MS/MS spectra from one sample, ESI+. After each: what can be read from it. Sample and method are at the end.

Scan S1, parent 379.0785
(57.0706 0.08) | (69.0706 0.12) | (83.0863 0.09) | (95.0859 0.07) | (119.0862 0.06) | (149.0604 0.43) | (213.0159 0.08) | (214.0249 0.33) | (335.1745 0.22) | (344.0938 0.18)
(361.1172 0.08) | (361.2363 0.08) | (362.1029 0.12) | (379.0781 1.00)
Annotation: Tentative composition C19H16NaO7+. Retention time: 756 s.
Assigned peaks: 379.0781 C19H16NaO7+ (precursor); 214.0249 C10H7NaO4+•; 213.0159 C10H6NaO4+; 149.0604 C9H9O2+; 119.0862 C9H11+; 95.0859 C7H11+; 69.0706 C5H9+; 57.0706 C4H9+

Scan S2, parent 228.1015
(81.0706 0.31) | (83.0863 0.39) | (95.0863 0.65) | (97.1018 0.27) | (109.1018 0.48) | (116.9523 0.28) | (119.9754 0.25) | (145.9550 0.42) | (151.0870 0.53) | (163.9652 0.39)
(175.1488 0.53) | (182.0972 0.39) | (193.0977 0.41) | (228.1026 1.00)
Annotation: The ion is C14H14NO2+. A better scan would help confirm this. Retention time: 756 s.

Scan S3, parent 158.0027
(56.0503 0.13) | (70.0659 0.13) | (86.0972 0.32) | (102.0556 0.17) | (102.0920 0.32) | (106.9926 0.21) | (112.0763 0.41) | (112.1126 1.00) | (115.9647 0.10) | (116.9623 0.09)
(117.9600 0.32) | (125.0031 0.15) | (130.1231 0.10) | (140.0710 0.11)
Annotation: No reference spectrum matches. No confident formula. Retention time: 756 s.

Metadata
Source given for the study: cereal vinegar sediment (food)
MS platform: Q Exactive HF-X
Method: positive mode, HSS T3, Q Exactive HF-X
Material: cereal vinegar sediment
Extract: 80% methanol
Data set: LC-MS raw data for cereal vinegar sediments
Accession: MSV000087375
